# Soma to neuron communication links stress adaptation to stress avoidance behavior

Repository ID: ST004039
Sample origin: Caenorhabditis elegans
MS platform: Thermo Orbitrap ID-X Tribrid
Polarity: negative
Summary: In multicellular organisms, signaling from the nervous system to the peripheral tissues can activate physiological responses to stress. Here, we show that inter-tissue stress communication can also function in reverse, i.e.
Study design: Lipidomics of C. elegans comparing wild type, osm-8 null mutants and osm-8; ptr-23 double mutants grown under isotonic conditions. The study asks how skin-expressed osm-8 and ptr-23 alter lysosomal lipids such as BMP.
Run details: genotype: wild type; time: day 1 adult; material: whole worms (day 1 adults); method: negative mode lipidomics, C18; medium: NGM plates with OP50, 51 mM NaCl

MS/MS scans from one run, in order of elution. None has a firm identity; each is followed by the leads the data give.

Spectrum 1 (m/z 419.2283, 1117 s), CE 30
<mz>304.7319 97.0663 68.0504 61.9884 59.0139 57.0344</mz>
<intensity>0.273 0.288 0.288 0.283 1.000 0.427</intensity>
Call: Composition C20H35O9-; not identified further. A better scan would help confirm this. The spectrum may be mixed.
Peak assignments: 97.0663 C6H9O- | 59.0139 C2H3O2- | 57.0344 C3H5O-

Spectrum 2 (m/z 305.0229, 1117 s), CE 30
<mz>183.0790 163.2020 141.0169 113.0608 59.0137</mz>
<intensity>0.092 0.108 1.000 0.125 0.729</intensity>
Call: Probably not a sample metabolite as such: salt cluster ion, C8H12O8Na3-. The spectrum may be mixed.

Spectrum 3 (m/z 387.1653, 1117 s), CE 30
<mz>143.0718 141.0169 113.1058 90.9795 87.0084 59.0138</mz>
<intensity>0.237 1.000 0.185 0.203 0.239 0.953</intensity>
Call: Ion formula probably C18H27O9-. A better scan would help confirm this. The spectrum may be mixed.
Peak assignments: 143.0718 C7H11O3- | 87.0084 C3H3O3- | 59.0138 C2H3O2-

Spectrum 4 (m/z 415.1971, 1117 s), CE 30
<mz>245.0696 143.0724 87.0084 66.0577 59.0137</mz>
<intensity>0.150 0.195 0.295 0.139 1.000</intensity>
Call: Ion formula probably C20H31O9-. The spectrum may be mixed.
Peak assignments: 87.0084 C3H3O3- | 59.0137 C2H3O2-

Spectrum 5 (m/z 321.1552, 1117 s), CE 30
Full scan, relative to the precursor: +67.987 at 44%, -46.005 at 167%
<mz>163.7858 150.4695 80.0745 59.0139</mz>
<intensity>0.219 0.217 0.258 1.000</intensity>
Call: Ion formula probably C14H25O8-. A better scan would help confirm this.
Peak assignments: 59.0139 C2H3O2-

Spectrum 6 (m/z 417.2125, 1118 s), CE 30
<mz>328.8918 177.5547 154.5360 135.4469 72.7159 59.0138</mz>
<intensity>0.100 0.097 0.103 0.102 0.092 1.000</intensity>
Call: Composition C20H33O9-; not identified further. A better scan would help confirm this. The spectrum may be mixed.
Peak assignments: 59.0138 C2H3O2-

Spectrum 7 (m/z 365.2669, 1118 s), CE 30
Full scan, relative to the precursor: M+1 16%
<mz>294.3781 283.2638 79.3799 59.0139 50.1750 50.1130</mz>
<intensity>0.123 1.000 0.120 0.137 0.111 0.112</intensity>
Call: Ion formula probably C20H38NaO4-. This ion alone may not settle the call.
Peak assignments: 283.2638 C18H35O2- loss of C2H3NaO2 | 59.0139 C2H3O2-

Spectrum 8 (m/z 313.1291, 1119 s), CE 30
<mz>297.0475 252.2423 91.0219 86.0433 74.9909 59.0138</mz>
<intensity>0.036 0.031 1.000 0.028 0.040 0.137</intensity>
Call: Ion formula probably C15H21O7-. This ion alone may not settle the call. Much of the strong signal is not assigned to this ion. The spectrum may be mixed.

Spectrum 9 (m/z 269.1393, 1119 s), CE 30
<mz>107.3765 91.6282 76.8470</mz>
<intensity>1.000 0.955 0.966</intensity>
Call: Ion formula probably C14H21O5-. A better scan would help confirm this. The spectrum may be mixed.

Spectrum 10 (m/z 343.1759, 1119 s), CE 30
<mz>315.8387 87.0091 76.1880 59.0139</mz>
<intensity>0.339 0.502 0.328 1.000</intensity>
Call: Composition C17H27O7-; not identified further. The spectrum may be mixed.
Peak assignments: 87.0091 C3H3O3- | 59.0139 C2H3O2-

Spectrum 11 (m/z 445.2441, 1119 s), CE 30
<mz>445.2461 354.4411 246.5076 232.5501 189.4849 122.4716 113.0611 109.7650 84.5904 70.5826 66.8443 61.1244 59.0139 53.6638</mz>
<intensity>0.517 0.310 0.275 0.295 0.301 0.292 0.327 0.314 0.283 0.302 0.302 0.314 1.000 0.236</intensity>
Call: Ion formula probably C22H37O9-. Much of the strong signal is not assigned to this ion. The spectrum may be mixed.

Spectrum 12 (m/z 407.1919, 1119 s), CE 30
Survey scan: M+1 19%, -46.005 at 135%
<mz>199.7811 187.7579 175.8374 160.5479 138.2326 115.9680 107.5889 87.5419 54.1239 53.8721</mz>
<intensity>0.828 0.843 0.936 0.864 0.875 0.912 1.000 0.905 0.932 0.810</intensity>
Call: Ion formula probably C18H31O10-. A better scan would help confirm this. Much of the strong signal is not assigned to this ion.

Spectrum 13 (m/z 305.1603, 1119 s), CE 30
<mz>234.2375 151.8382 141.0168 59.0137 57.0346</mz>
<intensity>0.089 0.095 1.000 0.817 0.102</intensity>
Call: Ion formula probably C14H25O7-. A better scan would help confirm this. The spectrum may be mixed.

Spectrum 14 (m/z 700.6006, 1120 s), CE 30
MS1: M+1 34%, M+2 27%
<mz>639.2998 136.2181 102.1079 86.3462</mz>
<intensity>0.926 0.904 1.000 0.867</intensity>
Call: Composition C42H83ClNO4-; not identified further. This ion alone may not settle the call. Much of the strong signal is not assigned to this ion.

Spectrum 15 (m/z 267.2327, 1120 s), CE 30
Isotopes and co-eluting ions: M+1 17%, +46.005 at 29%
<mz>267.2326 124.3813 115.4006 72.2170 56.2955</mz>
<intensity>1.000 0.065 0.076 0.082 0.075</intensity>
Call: Composition C17H31O2-; not identified further. A better scan would help confirm this.

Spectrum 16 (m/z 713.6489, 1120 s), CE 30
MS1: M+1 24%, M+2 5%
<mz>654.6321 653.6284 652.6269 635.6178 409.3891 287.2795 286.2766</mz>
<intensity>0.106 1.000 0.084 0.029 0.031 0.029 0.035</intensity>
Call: Composition C43H86NO6-; not identified further. What was isolated is the M+1 isotope of that ion.
